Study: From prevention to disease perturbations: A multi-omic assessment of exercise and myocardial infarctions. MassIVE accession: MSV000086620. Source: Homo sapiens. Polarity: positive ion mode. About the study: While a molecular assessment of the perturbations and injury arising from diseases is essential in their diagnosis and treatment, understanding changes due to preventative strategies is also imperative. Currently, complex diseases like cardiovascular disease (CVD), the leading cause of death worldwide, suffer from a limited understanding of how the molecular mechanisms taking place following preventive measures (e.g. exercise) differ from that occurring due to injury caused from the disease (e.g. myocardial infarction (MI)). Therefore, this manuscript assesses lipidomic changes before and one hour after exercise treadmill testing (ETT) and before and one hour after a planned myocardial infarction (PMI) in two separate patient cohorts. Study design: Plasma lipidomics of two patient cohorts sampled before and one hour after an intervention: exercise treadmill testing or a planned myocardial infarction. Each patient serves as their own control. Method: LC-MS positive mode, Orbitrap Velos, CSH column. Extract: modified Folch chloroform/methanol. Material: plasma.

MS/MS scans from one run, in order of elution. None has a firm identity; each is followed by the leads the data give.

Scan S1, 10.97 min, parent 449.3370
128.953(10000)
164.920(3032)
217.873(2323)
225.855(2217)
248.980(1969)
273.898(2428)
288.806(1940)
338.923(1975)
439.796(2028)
Ion formula probably C26H45N2O4+. This scan alone may not settle the call.

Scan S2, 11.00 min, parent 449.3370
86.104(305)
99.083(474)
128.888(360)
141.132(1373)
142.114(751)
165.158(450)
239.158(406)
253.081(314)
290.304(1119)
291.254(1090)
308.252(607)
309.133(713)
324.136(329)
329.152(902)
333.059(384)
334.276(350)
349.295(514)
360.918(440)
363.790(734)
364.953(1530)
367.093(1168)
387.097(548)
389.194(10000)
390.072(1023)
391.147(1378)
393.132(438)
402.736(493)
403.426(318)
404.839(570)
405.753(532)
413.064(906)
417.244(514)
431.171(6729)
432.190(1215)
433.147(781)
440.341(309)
Ion formula probably C26H45N2O4+. This scan alone may not settle the call. Some main peaks are unassigned, so the spectrum may be mixed.

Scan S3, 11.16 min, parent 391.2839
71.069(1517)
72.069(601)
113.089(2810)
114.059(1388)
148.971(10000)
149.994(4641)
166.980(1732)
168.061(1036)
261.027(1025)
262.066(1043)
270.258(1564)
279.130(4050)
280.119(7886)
Ion formula probably C24H39O4+. This scan alone may not settle the call. Some main peaks are unassigned, so the spectrum may be mixed.

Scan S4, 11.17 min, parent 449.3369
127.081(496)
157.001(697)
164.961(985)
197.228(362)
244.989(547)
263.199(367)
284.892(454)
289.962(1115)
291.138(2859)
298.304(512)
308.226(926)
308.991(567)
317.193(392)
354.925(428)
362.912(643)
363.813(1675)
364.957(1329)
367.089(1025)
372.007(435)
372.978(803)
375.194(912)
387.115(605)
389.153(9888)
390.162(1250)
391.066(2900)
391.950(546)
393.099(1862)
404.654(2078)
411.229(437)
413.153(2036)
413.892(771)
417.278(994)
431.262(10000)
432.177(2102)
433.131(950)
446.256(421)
Ion formula probably C26H45N2O4+. This scan alone may not settle the call. Some main peaks are unassigned, so the spectrum may be mixed.

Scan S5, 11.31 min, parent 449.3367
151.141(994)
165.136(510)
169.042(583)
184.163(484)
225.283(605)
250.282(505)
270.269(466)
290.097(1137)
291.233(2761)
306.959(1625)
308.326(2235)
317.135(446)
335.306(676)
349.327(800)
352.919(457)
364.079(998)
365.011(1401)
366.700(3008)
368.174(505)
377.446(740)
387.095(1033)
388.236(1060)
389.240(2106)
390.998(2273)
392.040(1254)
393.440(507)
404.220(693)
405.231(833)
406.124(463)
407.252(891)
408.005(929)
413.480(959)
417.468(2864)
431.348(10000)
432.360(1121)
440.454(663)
Ion formula probably C26H45N2O4+. This scan alone may not settle the call. Some main peaks are unassigned, so the spectrum may be mixed.

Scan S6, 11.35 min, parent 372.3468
129.091(3101) (C7H13O2+)
270.279(3196) (C17H36NO+ (C5H10O2 lost))
372.347(10000) (C22H46NO3+ precursor)
The ion is C22H46NO3+. This scan alone may not settle the call. (p = 0.91)

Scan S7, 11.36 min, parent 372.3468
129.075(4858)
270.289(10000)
Ion formula probably C22H46NO3+. This scan alone may not settle the call. Some main peaks are unassigned, so the spectrum may be mixed.

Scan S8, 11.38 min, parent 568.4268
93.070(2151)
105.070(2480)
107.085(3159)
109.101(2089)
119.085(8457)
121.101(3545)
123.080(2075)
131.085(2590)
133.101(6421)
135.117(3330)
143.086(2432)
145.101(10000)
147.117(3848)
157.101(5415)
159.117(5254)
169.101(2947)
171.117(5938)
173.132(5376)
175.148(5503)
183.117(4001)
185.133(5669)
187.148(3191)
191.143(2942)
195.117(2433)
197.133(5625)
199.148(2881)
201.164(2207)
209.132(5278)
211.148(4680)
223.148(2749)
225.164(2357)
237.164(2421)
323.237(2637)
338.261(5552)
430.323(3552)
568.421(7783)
Ranked ion formulas (unconfirmed): C36H59NO2P+ (score 0.13, explains 100%). Small ions: 173.132 C13H17+, 171.117 C13H15+, 169.101 C13H13+, 159.117 C12H15+, 157.101 C12H13+, 147.117 C11H15+, 145.101 C11H13+, 143.086 C11H11+, 135.117 C10H15+, 133.101 C10H13+, 131.085 C10H11+, 123.080 C8H11O+, 121.101 C9H13+, 119.085 C9H11+, 109.101 C8H13+, 107.085 C8H11+, 105.070 C8H9+, 93.070 C7H9+.

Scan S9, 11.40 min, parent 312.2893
95.085(66) (C7H11+)
96.089(58)
97.101(151) (C7H13+)
98.104(66)
100.075(52) (C5H10NO+)
102.055(992) (C4H8NO2+)
109.101(82) (C8H13+)
110.104(60)
111.117(101) (C8H15+)
112.120(53)
114.091(148) (C6H12NO+ (C13H26O lost))
123.116(53) (C9H15+ (C10H23NO2 lost))
128.107(84) (C7H14NO+ (C12H24O lost))
128.954(91)
129.110(56)
135.117(88) (C10H15+ (C9H23NO2 lost))
136.120(80)
142.122(69) (C8H16NO+ (C11H22O lost))
149.132(72) (C11H17+ (C8H21NO2 lost))
150.136(63)
156.138(70) (C9H18NO+ (C10H20O lost))
164.152(53)
178.166(60)
185.174(65)
199.188(68)
213.204(50)
227.220(68)
241.237(51)
253.890(81)
255.252(50)
276.277(720)
277.280(100)
284.295(1095) (C18H38NO+ (CO lost))
294.287(779)
295.289(92)
312.290(10000) (C19H38NO2+ precursor)
Ion formula probably C19H38NO2+. (p = 0.53)

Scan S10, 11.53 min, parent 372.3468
129.091(3120) (C7H13O2+)
270.279(2391) (C17H36NO+ (C5H10O2 lost))
311.294(163) (C20H39O2+ (C2H7NO lost))
372.347(10000) (C22H46NO3+ precursor)
Ion formula probably C22H46NO3+. This scan alone may not settle the call. (p = 0.77)

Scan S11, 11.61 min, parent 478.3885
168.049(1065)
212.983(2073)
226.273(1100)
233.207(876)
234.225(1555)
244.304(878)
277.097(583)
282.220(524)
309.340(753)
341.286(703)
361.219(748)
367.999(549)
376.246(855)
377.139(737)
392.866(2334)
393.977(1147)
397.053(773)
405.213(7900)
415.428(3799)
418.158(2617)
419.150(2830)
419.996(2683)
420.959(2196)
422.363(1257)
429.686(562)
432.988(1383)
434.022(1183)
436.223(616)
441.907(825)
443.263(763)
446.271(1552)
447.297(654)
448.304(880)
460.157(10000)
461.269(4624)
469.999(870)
Ion formula probably C29H52NO4+. Some main peaks are unassigned, so the spectrum may be mixed.

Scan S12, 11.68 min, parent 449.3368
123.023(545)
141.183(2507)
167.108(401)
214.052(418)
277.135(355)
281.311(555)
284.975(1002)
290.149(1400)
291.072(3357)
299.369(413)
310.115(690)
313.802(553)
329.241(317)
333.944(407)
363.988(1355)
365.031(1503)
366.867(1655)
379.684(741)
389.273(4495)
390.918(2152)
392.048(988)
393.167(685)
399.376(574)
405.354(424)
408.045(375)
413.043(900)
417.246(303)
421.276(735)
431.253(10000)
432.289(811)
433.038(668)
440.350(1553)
Ion formula probably C26H45N2O4+. This scan alone may not settle the call. Some main peaks are unassigned, so the spectrum may be mixed.

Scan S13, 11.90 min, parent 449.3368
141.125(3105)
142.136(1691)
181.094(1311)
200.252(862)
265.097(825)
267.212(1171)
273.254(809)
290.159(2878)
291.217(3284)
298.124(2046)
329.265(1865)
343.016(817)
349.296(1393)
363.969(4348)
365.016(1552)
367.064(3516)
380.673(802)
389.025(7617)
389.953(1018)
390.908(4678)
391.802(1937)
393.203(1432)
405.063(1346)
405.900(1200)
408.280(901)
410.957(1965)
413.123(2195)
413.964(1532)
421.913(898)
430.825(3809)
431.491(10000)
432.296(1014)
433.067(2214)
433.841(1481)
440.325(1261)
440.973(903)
Ion formula probably C26H45N2O4+. This scan alone may not settle the call. Some main peaks are unassigned, so the spectrum may be mixed.

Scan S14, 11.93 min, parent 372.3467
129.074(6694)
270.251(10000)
Ion formula probably C22H46NO3+. This scan alone may not settle the call. Some main peaks are unassigned, so the spectrum may be mixed.

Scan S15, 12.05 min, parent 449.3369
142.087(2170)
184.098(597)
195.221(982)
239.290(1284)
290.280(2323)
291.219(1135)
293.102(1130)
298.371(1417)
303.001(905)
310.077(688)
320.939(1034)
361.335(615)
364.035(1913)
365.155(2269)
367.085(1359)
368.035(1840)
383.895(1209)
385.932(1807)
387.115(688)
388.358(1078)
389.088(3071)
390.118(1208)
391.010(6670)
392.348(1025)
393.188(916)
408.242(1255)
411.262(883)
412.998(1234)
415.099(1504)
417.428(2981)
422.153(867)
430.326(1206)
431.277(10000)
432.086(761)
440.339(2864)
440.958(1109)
Ion formula probably C26H45N2O4+. This scan alone may not settle the call. Some main peaks are unassigned, so the spectrum may be mixed.

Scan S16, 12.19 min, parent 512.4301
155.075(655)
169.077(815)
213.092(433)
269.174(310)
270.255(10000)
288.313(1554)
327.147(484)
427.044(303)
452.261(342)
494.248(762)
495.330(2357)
Ranked ion formulas (unconfirmed): C30H58NO5+ (score 0.18, explains 28%).
